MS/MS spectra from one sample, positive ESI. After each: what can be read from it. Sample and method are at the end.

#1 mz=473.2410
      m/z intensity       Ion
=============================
  473.241       100 C24H33N4O6+ (precursor)
  414.195        19
  315.123        47 C18H19O5+ (loss of C6H14N4O)
  297.114        74 C18H17O4+ (loss of C6H16N4O2)
  255.102        41 C16H15O3+
  243.134        26 C11H19N2O4+
  242.152        15
  221.130        19 C12H17N2O2+
  215.139        20 C10H19N2O3+
  214.157        15
  197.130        15
  187.145        17 C9H19N2O2+
  185.168        19
  143.118        13 C7H15N2O+
  131.130        29
  120.080        16 C8H10N+
  114.102        32 C5H12N3+
   86.096        20 C5H12N+
Interpretation: Tentative composition C24H33N4O6+. Confidence 0.65. tR 3.4 min.

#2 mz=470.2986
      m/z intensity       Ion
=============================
  255.104        35
  243.135        53 C11H19N2O4+
  242.151        65
  236.129        42 C13H18NO3+
  229.155        54 C11H21N2O3+
  224.139        37 C11H18N3O2+
  215.142        31 C15H19O+
  214.156        92 C10H20N3O2+
  197.129       100 C10H17N2O2+
  196.145        68 C10H18N3O+
  177.056        76
  169.134        37 C9H17N2O+
  159.095        27
  157.109        33 C6H13N4O+
  147.046        28
  116.073        37
  115.087        27 C5H11N2O+
   86.097        39 C5H12N+
Interpretation: C22H40N5O6+; most likely C22H39N5O6 as [M+H]+. No structure assigned. Confidence 0.85. tR 3.4 min.
Structure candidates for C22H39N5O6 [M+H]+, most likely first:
  7% Gln-Leu-Leu-Pro, CC(C)CC(NC(=O)C(N)CCC(N)=O)C(=O)NC(CC(C)C)C(=O)N1CCCC1C(=O)O
  3% CCC(C)C(NC(=O)C(N)CCC(N)=O)C(=O)NC(CC(C)C)C(=O)N1CCCC1C(=O)O (in silico)
  90% other

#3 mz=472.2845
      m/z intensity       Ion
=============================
  472.285        41 C26H38N3O5+ (precursor)
  307.202        21 C17H27N2O3+ (loss of C9H11NO2)
  277.193        14
  242.152        13
  237.133        14
  236.130        69 C13H18NO3+
  235.146        17 C18H19+
  215.141        17 C10H19N2O3+
  213.124        24 C10H17N2O3+
  207.124        11
  206.119       100
  205.136        19
  187.146        12
  149.059        11 C9H9O2+
  137.061        19
  120.081        13 C8H10N+
  110.072        14 C5H8N3+
   86.097        12 C5H12N+
Interpretation: Tentative composition C26H38N3O5+. This scan alone may not settle the call. Confidence 0.78. tR 3.2 min.
Structure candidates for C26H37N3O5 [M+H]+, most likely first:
  12% COc1cc(CCC(=O)NCCCCNCCCNC(=O)CCc2ccc(O)cc2)ccc1O (in silico)
  88% other

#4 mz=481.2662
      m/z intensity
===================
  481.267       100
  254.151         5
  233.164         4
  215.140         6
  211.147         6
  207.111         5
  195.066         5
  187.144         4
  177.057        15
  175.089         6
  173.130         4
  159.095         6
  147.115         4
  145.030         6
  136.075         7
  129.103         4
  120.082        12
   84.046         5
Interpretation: Unassigned. tR 3.1 min.

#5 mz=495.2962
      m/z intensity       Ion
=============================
  495.295       100 C28H39N4O4+ (precursor)
  493.280        73
  478.267        14 C28H36N3O4+ (loss of NH3)
  467.271        13
  466.270        30 C27H36N3O4+ (loss of CH3N)
  421.211        15 C25H29N2O4+ (loss of C3H10N2)
  350.177        12 C22H24NO3+ (loss of C6H15N3O)
  322.142        12 C20H20NO3+ (loss of C8H19N3O)
  266.091        16
  265.086        76 C17H13O3+
  251.071        23 C16H11O3+
  229.203        25 C11H25N4O+
  225.091        14 C15H13O2+
  207.114        15 C11H15N2O2+
  155.118        40 C8H15N2O+
  129.138        12 C7H17N2+
  120.080        11 C8H10N+
  112.112        15 C7H14N+
Interpretation: Tentative composition C28H39N4O4+. This scan alone may not settle the call. Confidence 0.67. tR 3.0 min.

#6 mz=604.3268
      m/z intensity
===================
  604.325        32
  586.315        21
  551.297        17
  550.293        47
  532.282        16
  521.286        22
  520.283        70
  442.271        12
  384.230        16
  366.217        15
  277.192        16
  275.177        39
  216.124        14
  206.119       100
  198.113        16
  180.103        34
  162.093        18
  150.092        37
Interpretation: Neutral losses: H2O to 586.315, 3 H2O to 550.293, C6H10O5 to 442.271. Small ions: 150.092 C9H12NO+. tR 3.1 min.

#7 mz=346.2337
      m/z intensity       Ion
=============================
  226.114         8
  225.089        10
  188.147        27
  187.144       100 C9H19N2O2+ (loss of C7H13NO3)
  175.119        14
  162.053         8
  155.115        10
  143.117        15 C7H15N2O+
  142.122        36 C8H16NO+
  137.060        13 C8H9O2+
  129.104        10 C6H13N2O+
  124.112        12 C8H14N+
  120.079        12
  117.071         7
  112.115         8
  110.071        22 C5H8N3+
  101.071        12 C4H9N2O+
   86.096        17 C5H12N+
Interpretation: Tentative composition C16H32N3O5+. This scan alone may not settle the call. Confidence 0.75. tR 2.9 min.
Structure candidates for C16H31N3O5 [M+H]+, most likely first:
  15% Thr-Leu-Ile, CCC(C)C(NC(=O)C(CC(C)C)NC(=O)C(N)C(C)O)C(=O)O
  9% Thr-Leu-Leu, CC(C)CC(NC(=O)C(CC(C)C)NC(=O)C(N)C(C)O)C(=O)O
  8% Thr-Ile-Ile, CCC(C)C(NC(=O)C(NC(=O)C(N)C(C)O)C(C)CC)C(=O)O
  6% Thr-Ile-Leu, CCC(C)C(NC(=O)C(N)C(C)O)C(=O)NC(CC(C)C)C(=O)O
  62% other

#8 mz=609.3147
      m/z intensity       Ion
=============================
  440.221        15 C17H34N3O10+ (loss of C12H11N)
  347.180        28
  329.171        18 C15H25N2O6+
  319.187        50 C14H27N2O6+
  301.179        34 C19H25O3+
  293.151        34
  283.167        41 C14H23N2O4+
  265.154        65 C14H21N2O3+
  264.144        16
  263.140        69 C14H19N2O3+
  221.129        29 C12H17N2O2+
  207.107        21
  206.103       100 C8H16NO5+
  188.092        18 C8H14NO4+
  170.082        15 C8H12NO3+
  136.076        15 C8H10NO+
  120.081        50 C8H10N+
  116.071        33 C5H10NO2+
Interpretation: C29H45N4O10+; most likely C29H44N4O10 as [M+H]+. No structure assigned. Confidence 0.90. tR 3.4 min.

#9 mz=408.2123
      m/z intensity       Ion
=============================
  323.201        10
  295.127        12 C14H19N2O5+ (loss of C6H11NO)
  251.106        12 C17H15O2+ (loss of C3H15N3O4)
  241.126        10
  233.163        19 C14H21N2O+ (loss of C6H9NO5)
  215.139        12 C10H19N2O3+ (loss of C10H11NO3)
  212.130        10
  166.088        11
  148.058        10
  147.114        10 C6H15N2O2+
  143.118        14 C7H15N2O+
  136.074        19 C8H10NO+
  129.101        20
  121.084        14
  120.080       100 C8H10N+
  119.051        10
  110.071        14 C5H8N3+
   86.096        14 C5H12N+
Interpretation: C20H30N3O6+; most likely C20H29N3O6 as [M+H]+. No structure assigned. This scan alone may not settle the call. Confidence 0.75. tR 2.8 min.
Structure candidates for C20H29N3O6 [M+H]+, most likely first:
  15% Phe-Ile-Glu, CCC(C)C(NC(=O)C(N)Cc1ccccc1)C(=O)NC(CCC(=O)O)C(=O)O
  7% Phe-Glu-Ile, CCC(C)C(NC(=O)C(CCC(=O)O)NC(=O)C(N)Cc1ccccc1)C(=O)O
  7% Phe-Leu-Glu, CC(C)CC(NC(=O)C(N)Cc1ccccc1)C(=O)NC(CCC(=O)O)C(=O)O
  3% Ile-Phe-Glu, CCC(C)C(N)C(=O)NC(Cc1ccccc1)C(=O)NC(CCC(=O)O)C(=O)O
  68% other

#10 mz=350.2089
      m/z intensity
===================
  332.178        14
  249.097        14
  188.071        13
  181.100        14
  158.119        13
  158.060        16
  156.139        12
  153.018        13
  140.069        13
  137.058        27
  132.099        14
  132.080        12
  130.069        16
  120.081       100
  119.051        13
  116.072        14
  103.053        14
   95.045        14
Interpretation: Small ions: 156.139 C9H18NO+, 120.081 C8H10N+, 116.072 C5H10NO2+. Possible markers: 120.081 (phenylalanine immonium). tR 3.4 min.

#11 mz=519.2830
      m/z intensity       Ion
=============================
  264.143        11
  263.141        54
  257.151        18 C12H21N2O4+
  240.141        11
  239.140        40 C12H19N2O3+
  229.156        36 C11H21N2O3+
  214.100        10
  212.148        12
  211.145       100 C11H19N2O2+
  206.118        13 C12H16NO2+
  183.150         8 C10H19N2O+
  159.093        24 C10H11N2+
  136.075         8 C8H10NO+
  130.066        16  C9H8N+
  121.085         7
  120.082        52 C8H10N+
  116.071        59 C5H10NO2+
   86.096        10 C5H12N+
Interpretation: C26H39N4O7+; most likely C26H38N4O7 as [M+H]+. No structure assigned. Confidence 0.88. tR 3.4 min.

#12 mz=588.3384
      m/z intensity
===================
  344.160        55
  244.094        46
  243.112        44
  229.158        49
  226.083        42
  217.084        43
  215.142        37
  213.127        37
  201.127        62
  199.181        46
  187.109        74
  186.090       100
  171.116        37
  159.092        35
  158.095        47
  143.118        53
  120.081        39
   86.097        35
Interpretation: Small ions: 120.081 C8H10N+, 86.097 C5H12N+. Possible markers: 120.081 (phenylalanine immonium), 86.097 (leucine or isoleucine immonium). tR 3.2 min.

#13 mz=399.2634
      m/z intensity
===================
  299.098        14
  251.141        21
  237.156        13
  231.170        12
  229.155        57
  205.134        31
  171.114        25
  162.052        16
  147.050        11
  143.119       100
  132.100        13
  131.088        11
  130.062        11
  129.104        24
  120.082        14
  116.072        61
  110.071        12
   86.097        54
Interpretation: Small ions: 143.119 C7H15N2O+, 120.082 C8H10N+, 116.072 C5H10NO2+, 86.097 C5H12N+. Possible markers: 86.097 (leucine or isoleucine immonium). tR 3.4 min.

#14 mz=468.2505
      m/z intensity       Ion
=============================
  468.248        12 C26H34N3O5+ (precursor)
  466.271         8
  465.270        10
  322.213        21 C17H28N3O3+ (loss of C9H6O2)
  305.187        11 C17H25N2O3+ (loss of C9H9NO2)
  292.203        19
  275.178        18 C21H23+ (loss of C5H11N3O5)
  251.141         9
  234.113        36 C13H16NO3+
  233.130         9 C13H17N2O2+
  204.103        37 C12H14NO2+
  178.059        12
  177.056       100 C10H9O3+
  147.045        47 C9H7O2+
  145.030        29
  136.077        13 C8H10NO+
  129.102         9 C6H13N2O+
  120.081        11 C8H10N+
Interpretation: Tentatively COc1cc(C=CC(=O)NCCCCNCCCNC(=O)C=Cc2ccc(O)cc2)ccc1O or a related isomer (C26H33N3O5, [M+H]+). Confidence 0.52. tR 3.4 min.
Structure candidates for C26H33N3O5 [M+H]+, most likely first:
  6% COc1cc(C=CC(=O)NCCCCNCCCNC(=O)C=Cc2ccc(O)cc2)ccc1O
  5% COc1cc(C=CC(=O)NCCCNCCCCNC(=O)C=Cc2ccc(O)cc2)ccc1O
  4% COc1cc(C=CC(=O)N(CCCCN)CCCNC(=O)C=Cc2ccc(O)cc2)ccc1O
  4% COc1cc(C=CC(=O)N(CCCN)CCCCNC(=O)C=Cc2ccc(O)cc2)ccc1O
  3% COc1cc(C=CC(=O)NCCCN(CCCCN)C(=O)C=Cc2ccc(O)cc2)ccc1O
  78% other

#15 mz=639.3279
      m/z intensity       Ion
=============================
  585.295        27 C30H41N4O8+ (loss of 3 H2O)
  488.240        21 C25H34N3O7+ (loss of C5H13NO4)
  470.230        40
  440.222        43 C17H34N3O10+ (loss of C13H13NO)
  387.193        33 C21H27N2O5+
  377.210        24
  369.181        39 C21H25N2O4+
  359.198        59 C20H27N2O4+
  341.188       100
  339.171        34 C20H23N2O3+
  311.178        81
  282.136        36
  264.126        48
  228.104        23
  217.119        55 C9H17N2O4+
  215.141        23
  120.081        30 C8H10N+
  116.071        33 C5H10NO2+
Interpretation: C30H47N4O11+; most likely C30H46N4O11 as [M+H]+. No structure assigned. Confidence 0.89. tR 3.1 min.
Structure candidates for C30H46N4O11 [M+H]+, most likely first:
  12% CC(C)CC(NC(=O)C(Cc1ccccc1)NCC(=O)C(O)C(O)C(O)CO)C(=O)NC(C(=O)N1CCCC1C(=O)O)C(C)O (in silico)
  88% other

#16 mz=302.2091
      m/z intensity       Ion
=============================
  267.083        14
  243.082        17
  239.174        15 C13H23N2O2+ (loss of CH5NO2)
  239.062        16
  227.065        19
  184.073        15
  183.031        14
  181.102        15
  146.060        14 C9H8NO+ (loss of C5H20N2O3)
  143.118       100 C7H15N2O+ (loss of C7H13NO3)
  141.056        14
  132.103        23
  130.085        15 C6H12NO2+ (loss of C8H16N2O2)
  129.102        14 C6H13N2O+ (loss of C8H15NO3)
  120.080        34 C8H10N+ (loss of C6H18N2O4)
  110.072        19 C5H8N3+ (loss of C9H20O4)
  107.052        18
   86.096        99 C5H12N+
Interpretation: Tentative composition C14H28N3O4+. This scan alone may not settle the call. Confidence 0.75. tR 3.0 min.
Structure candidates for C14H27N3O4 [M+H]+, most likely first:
  10% Gly-Leu-Ile, CCC(C)C(NC(=O)C(CC(C)C)NC(=O)CN)C(=O)O
  9% Gly-Ile-Ile, CCC(C)C(NC(=O)C(NC(=O)CN)C(C)CC)C(=O)O
  8% Val-Ala-Ile, CCC(C)C(NC(=O)C(C)NC(=O)C(N)C(C)C)C(=O)O
  5% Gly-Ile-Leu, CCC(C)C(NC(=O)CN)C(=O)NC(CC(C)C)C(=O)O
  4% Ala-Val-Ile, CCC(C)C(NC(=O)C(NC(=O)C(C)N)C(C)C)C(=O)O
  64% other

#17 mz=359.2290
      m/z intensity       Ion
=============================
  201.142        10
  200.140        95 C9H18N3O2+ (loss of C7H13NO3)
  183.113        55 C9H15N2O2+ (loss of C7H16N2O3)
  166.088        12
  165.054        15 C9H9O3+ (loss of C7H22N4O2)
  156.121        15
  155.118       100 C8H15N2O+
  141.102        73 C7H13N2O+
  138.091        19 C8H12NO+
  132.102        16 C6H14NO2+
  129.101        15 C6H13N2O+
  120.081        52 C8H10N+
  116.069        14
  115.051        10 C4H7N2O2+
  113.108        10 C6H13N2+
   98.023        10 C4H4NO2+
   87.055        12 C3H7N2O+
   86.097        36 C5H12N+
Interpretation: C16H31N4O5+; most likely C16H30N4O5 as [M+H]+. No structure assigned. Class: Polypeptides. Confidence 0.96. tR 2.9 min.
Structure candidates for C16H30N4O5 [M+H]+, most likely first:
  30% Asn-Leu-Leu, CC(C)CC(NC(=O)C(CC(C)C)NC(=O)C(N)CC(N)=O)C(=O)O
  70% other

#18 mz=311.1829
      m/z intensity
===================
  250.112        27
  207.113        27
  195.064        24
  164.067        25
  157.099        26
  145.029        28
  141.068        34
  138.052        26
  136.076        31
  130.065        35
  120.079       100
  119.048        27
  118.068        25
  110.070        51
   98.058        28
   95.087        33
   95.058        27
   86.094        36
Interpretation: Small ions: 130.065 C9H8N+, 95.087 C7H11+. Possible markers: 130.065 (indole methylene). tR 2.9 min.

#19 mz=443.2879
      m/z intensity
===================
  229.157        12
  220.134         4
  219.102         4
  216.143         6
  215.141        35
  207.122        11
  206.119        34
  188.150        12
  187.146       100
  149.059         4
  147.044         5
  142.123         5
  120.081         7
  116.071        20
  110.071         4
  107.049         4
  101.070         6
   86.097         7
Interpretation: C21H39N4O6+; most likely C21H38N4O6 as [M+H]+. No structure assigned. tR 3.2 min.

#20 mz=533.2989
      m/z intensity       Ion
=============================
  531.247        19
  273.145        18 C12H21N2O5+
  264.142        10
  263.139        74 C14H19N2O3+
  254.158         9
  253.156        44 C13H21N2O3+
  246.155         8
  245.151        39 C11H21N2O4+
  243.173        19 C17H23O+
  226.165        16
  225.162       100
  157.108        13 C6H13N4O+
  132.066        19 C5H10NO3+
  130.086        15 C6H12NO2+
  120.081        32 C8H10N+
  116.071        38 C5H10NO2+
  112.076        31 C6H10NO+
   86.098         8 C5H12N+
Interpretation: C27H41N4O7+; most likely C27H40N4O7 as [M+H]+. No structure assigned. Confidence 0.89. tR 3.4 min.

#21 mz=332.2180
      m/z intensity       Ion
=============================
  279.098         4
  255.102         5
  237.092         5
  213.084         4
  179.071         7 C10H11O3+ (loss of C5H19N3O2)
  174.133         6
  173.129       100 C8H17N2O2+ (loss of C7H13NO3)
  161.060         8 C10H9O2+ (loss of C5H21N3O3)
  159.084         5
  149.061        12 C9H9O2+ (loss of C6H21N3O3)
  145.063         7
  128.107        18 C7H14NO+
  123.045         9 C7H7O2+
  121.063         4
  120.081        10 C8H10N+
  110.070         8 C5H8N3+
  105.065         5 C3H9N2O2+
   86.096        31 C5H12N+
Interpretation: Tentatively Ser-Ile-Ile, CCC(C)C(NC(=O)C(NC(=O)C(N)CO)C(C)CC)C(=O)O or a related isomer (C15H29N3O5, [M+H]+). Confidence 0.50. tR 3.0 min.
Structure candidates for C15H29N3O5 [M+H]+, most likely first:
  8% Ser-Ile-Ile, CCC(C)C(NC(=O)C(NC(=O)C(N)CO)C(C)CC)C(=O)O
  4% Ser-Leu-Leu, CC(C)CC(NC(=O)C(CC(C)C)NC(=O)C(N)CO)C(=O)O
  3% Ser-Ile-Leu, CCC(C)C(NC(=O)C(N)CO)C(=O)NC(CC(C)C)C(=O)O
  85% other

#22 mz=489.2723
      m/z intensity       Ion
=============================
  263.140        16 C14H19N2O3+
  231.135         4 C10H19N2O4+
  229.153         4
  227.141        22 C11H19N2O3+
  200.147        13
  199.145       100 C10H19N2O2+
  181.134         3
  173.097         4
  171.150        21 C9H19N2O+
  145.062         7 C5H9N2O3+
  136.077         6
  120.081        33 C8H10N+
  118.050         5 C4H8NO3+
  116.071        26 C5H10NO2+
  110.070         3
   98.096        16 C6H12N+
   88.075         4 C4H10NO+
   86.096         5 C5H12N+
Interpretation: Tentative composition C25H37N4O6+. Confidence 0.54. tR 3.4 min.

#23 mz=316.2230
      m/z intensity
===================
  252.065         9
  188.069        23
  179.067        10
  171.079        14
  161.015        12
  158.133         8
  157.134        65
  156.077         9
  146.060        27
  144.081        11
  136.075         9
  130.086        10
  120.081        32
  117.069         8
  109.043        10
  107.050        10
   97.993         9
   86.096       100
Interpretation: Small ions: 120.081 C8H10N+, 86.096 C5H12N+. Possible markers: 120.081 (phenylalanine immonium), 86.096 (leucine or isoleucine immonium). Ranked ion formulas (unconfirmed): C15H30N3O4+ (score 0.13, explains 64%). tR 3.0 min.

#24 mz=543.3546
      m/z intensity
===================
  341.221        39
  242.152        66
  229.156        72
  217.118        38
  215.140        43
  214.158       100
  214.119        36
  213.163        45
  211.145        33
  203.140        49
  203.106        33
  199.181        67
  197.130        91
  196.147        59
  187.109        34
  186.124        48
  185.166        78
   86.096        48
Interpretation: Small ions: 86.096 C5H12N+. Possible markers: 86.096 (leucine or isoleucine immonium). tR 3.3 min.

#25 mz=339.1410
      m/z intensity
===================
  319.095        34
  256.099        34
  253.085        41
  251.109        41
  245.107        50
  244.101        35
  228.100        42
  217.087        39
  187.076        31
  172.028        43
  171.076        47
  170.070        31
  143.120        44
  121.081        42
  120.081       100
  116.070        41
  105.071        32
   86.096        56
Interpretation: Small ions: 120.081 C8H10N+, 116.070 C5H10NO2+, 105.071 C8H9+, 86.096 C5H12N+. Possible markers: 120.081 (phenylalanine immonium), 86.096 (leucine or isoleucine immonium). tR 3.4 min.

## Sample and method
Organism: Mus musculus
Instrument: maXis
Run details: treatment: pHMO in drinking water; method: C18 reverse phase, positive ESI LC-MS/MS; material: feces; time: day after treatment: d14; treatment stage: Post-treatment
MassIVE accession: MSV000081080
